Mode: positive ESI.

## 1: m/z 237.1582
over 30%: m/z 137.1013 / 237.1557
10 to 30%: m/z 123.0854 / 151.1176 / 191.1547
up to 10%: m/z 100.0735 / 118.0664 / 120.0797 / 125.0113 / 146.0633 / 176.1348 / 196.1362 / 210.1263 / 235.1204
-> Fragments with one fitting formula: 120.0797 C8H10N+. Often a marker: 120.0797 (phenylalanine immonium); isomers are possible. Elutes at 146 s.

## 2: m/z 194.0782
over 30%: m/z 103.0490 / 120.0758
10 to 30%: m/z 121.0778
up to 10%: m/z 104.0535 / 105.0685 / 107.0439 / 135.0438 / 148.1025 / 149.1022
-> Ion formula probably C8H13NNaO3+. Elutes at 162 s.

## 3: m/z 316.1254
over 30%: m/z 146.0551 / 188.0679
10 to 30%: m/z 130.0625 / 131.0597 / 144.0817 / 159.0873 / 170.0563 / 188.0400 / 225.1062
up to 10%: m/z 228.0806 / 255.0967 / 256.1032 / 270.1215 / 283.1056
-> No annotation. Elutes at 180 s.

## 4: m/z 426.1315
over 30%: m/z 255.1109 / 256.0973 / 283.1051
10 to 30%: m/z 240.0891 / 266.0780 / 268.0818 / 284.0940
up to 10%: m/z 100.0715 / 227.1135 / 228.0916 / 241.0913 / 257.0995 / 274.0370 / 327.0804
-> Tentative formulas, best first: C18H24N3O7S+ (97% of fragment height). If right, neutral C18H23N3O7S, [M+H]+. Under C18H24N3O7S+: peaks explained: 284.0940 C13H18NO4S+, 283.1051 C16H15N2O3+, 274.0370 C10H12NO6S+, 268.0818 C9H18NO6S+, 256.0973 C12H18NO3S+, 255.1109 C15H15N2O2+, 240.0891 C8H18NO5S+. Elutes at 181 s.

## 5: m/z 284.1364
over 30%: m/z 130.0607 [C4H8N3O2+]
10 to 30%: m/z 131.0640 / 159.0941 / 170.0571 / 201.1025 / 241.1536
up to 10%: m/z 110.0683 / 132.0736 / 136.0753 [C8H10NO+] / 155.0734 / 172.0761 / 201.0622 / 223.1029 / 239.1286
-> Tentatively cyclo(L-Trp-L-Pro), O=C1NC(Cc2c[nH]c3ccccc23)C(=O)N2CCCC12 or a related isomer (C16H17N3O2, [M+H]+). This scan alone may not settle the call. (p = 0.51). Elutes at 194 s.
Structure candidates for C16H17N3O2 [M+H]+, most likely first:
- cyclo(L-Trp-L-Pro), O=C1NC(Cc2c[nH]c3ccccc23)C(=O)N2CCCC12 0.32
- O=C1NC(Cc2cc3ccccc3[nH]2)C(=O)N2CCCC12 0.03
- not listed 0.65

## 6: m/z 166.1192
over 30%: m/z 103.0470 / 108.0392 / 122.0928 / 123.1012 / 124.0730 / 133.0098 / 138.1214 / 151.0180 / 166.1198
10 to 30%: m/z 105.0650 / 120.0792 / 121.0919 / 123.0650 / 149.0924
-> Neutral losses: NH3 to 149.0924, C3H6 to 124.0730. Elutes at 195 s.

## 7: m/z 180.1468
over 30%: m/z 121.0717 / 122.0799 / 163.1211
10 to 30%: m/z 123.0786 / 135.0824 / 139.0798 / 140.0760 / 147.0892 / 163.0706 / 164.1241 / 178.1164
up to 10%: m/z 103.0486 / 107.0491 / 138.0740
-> Fragments with one fitting formula: 122.0799 C4H12NO3+. Elutes at 196 s.

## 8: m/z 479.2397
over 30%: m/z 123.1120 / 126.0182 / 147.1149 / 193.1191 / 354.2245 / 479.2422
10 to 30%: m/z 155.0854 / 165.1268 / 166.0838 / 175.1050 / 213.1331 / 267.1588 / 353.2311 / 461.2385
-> Fragments with one fitting formula: 165.1268 C11H17O+, 155.0854 C12H11+, 126.0182 C5H4NO3+. Elutes at 197 s.

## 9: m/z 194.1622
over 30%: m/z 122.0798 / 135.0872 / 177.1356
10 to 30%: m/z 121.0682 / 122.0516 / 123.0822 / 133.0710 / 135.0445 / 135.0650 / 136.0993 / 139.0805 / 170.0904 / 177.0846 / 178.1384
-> Tentative formulas, best first: C9H21N3Na+ (31% of fragment height). Neutral losses: NH3 to 177.1356, C3H9N to 135.0872. Fragments with one fitting formula: 122.0798 C4H12NO3+. Elutes at 206 s.

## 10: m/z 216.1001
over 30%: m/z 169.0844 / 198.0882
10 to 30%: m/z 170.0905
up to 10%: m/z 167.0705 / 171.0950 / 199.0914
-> Ion formula probably C13H14NO2+. The call may need more than this one scan. Some main peaks are unassigned, so the spectrum may be mixed. Elutes at 206 s.

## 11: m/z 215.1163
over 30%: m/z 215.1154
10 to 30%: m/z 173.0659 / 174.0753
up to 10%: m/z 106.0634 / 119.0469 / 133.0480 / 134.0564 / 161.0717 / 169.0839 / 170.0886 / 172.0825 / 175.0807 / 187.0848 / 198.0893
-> Ion formula probably C13H15N2O+. Elutes at 211 s.

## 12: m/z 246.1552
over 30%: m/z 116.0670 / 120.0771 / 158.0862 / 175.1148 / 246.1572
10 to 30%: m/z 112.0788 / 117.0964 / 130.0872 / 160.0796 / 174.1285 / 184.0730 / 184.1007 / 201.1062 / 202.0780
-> Unknown. Elutes at 212 s.

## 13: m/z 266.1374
over 30%: m/z 136.0708
10 to 30%: m/z 119.0439 / 137.0723 / 165.0513 / 182.0767
up to 10%: m/z 103.0498 / 120.0752 / 123.0379 / 147.0436 [C9H7O2+] / 178.0858 [C10H12NO2+ (C4H8O2 lost)] / 179.1170 / 224.1269 [C12H18NO3+ (C2H2O lost)]
-> Ion formula probably C14H20NO4+. The call may need more than this one scan. (p = 0.69). Elutes at 215 s.

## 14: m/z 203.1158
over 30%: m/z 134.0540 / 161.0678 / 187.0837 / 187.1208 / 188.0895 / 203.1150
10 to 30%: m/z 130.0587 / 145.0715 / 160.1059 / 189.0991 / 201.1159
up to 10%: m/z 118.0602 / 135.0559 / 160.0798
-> Neutral losses: C3H6 to 161.0678. Elutes at 215 s.

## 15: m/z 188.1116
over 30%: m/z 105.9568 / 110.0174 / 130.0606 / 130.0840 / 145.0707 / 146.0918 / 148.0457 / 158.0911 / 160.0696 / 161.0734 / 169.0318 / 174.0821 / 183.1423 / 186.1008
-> No annotation. Elutes at 216 s.

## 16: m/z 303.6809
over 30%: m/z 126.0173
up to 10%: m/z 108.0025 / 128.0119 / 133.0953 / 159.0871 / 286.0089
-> No annotation. Elutes at 220 s.

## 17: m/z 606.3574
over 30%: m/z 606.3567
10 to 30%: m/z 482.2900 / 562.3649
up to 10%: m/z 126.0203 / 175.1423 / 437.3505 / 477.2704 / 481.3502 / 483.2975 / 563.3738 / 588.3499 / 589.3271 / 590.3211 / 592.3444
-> Neutral losses: NH3 to 589.3271, CO2 to 562.3649. Elutes at 220 s.

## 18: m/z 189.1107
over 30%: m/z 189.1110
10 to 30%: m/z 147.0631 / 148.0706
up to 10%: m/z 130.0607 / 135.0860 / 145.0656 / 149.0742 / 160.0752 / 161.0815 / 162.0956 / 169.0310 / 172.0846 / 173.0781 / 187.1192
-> Neutral losses: NH3 to 172.0846, C3H6 to 147.0631. Elutes at 221 s.

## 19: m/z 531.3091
over 30%: m/z 337.2500 / 462.2653
10 to 30%: m/z 126.0168 [C5H4NO3+] / 208.0609 [C7H14NO4S+] / 227.1409 [C16H19O+] / 319.2395 / 335.2349 / 460.2496 [C26H38NO4S+ (H9NO3 lost)] / 463.2679
up to 10%: m/z 199.1451 [C15H19+] / 209.1300 / 213.1610 [C16H21+] / 338.2523 / 480.2753
-> Ion formula C26H47N2O7S+; adduct and structure open. Another ion of the same compound would help confirm this. (p = 0.97). Elutes at 224 s.

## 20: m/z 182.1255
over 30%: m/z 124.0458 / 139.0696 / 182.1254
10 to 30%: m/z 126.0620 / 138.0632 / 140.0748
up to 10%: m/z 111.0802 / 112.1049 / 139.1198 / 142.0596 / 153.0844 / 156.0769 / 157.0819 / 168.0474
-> Neutral losses: C4H8 to 126.0620. Elutes at 239 s.

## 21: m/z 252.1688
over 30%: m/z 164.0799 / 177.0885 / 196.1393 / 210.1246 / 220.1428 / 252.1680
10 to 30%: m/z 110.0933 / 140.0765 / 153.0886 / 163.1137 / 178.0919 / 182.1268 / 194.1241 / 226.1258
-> Ion formula probably C13H22N3O2+. This scan alone may not settle the call. Elutes at 252 s.

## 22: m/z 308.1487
over 30%: m/z 120.0764 / 202.0813
10 to 30%: m/z 101.0182 / 103.0499 / 121.0780 / 174.0895 [C11H12NO+] / 182.1240 / 184.0746 / 306.2039
up to 10%: m/z 131.0468 / 166.0813 / 203.0908 [C9H15O5+] / 248.0916 [C13H14NO4+ (C3H8O lost)] / 292.2029
-> Ion C16H22NO5+, likely [M+H]+ of C16H21NO5; structure open. (p = 0.79). Elutes at 255 s.
Structure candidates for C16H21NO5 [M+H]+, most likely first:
- 7-[[(1S)-1-carboxy-2-phenylethyl]amino]-7-oxoheptanoic acid, O=C(O)CCCCCC(=O)NC(Cc1ccccc1)C(=O)O (in silico) 0.12
- not listed 0.88

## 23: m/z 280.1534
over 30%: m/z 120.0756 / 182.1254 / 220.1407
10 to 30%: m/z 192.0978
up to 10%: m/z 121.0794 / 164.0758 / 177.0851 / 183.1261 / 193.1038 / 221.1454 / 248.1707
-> Ion formula C15H22NO4+; adduct and structure open. Some main peaks are unassigned, so the spectrum may be mixed. Elutes at 262 s.

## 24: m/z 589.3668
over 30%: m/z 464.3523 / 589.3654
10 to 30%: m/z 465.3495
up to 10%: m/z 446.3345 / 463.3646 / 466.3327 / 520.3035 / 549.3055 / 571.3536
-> Tentative formulas, best first: C29H53N2O10+ (83% of fragment height). Elutes at 264 s.

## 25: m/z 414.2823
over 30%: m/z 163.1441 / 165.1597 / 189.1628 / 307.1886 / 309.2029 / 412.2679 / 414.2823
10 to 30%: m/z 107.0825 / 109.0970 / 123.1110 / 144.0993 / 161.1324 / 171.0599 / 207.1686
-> Fragments with one fitting formula: 161.1324 C12H17+. Elutes at 269 s.

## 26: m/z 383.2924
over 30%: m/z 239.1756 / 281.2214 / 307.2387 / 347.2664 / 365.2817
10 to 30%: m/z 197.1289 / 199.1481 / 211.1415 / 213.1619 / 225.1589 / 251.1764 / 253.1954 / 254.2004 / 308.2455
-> Ion formula C26H39O2+; adduct and structure open. This scan alone may not settle the call. Elutes at 289 s.

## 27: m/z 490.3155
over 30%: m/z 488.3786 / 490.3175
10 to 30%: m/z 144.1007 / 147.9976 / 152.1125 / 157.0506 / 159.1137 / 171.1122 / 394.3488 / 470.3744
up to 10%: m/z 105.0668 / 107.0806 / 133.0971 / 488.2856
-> Unknown. Elutes at 292 s.

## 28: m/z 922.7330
over 30%: m/z 381.3127 [C27H41O+] / 399.3237 [C27H43O2+] / 417.3332 [C27H45O3+] / 470.3824 [C27H52NO5+]
10 to 30%: m/z 382.3171 / 400.3265 / 418.3377 / 435.3431 [C27H47O4+] / 453.3548 [C27H49O5+]
up to 10%: m/z 253.1925 [C19H25+] / 363.3031 [C27H39+] / 401.3282 / 454.3564 / 471.3855
-> Tentatively 5beta-Bufol, CC(CCCC(C)(O)CO)C1CCC2C3C(O)CC4CC(O)CCC4(C)C3CC(O)C12C or a related isomer (C27H48O5, [2M+NH4]+). Another ion of the same compound would help confirm this. (p = 0.62). Elutes at 304 s.

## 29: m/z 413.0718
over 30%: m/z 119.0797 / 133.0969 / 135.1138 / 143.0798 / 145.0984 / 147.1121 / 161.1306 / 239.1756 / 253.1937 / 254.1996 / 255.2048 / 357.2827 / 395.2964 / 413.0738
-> Fragments with one fitting formula: 119.0797 C4H11N2O2+. Elutes at 334 s.

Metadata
Source given for the study: animalia
Acquired on: maXis
Preparation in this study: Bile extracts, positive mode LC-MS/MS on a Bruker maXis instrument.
Sample metadata: material: bile; method: positive mode LC-MS/MS, maXis
Study: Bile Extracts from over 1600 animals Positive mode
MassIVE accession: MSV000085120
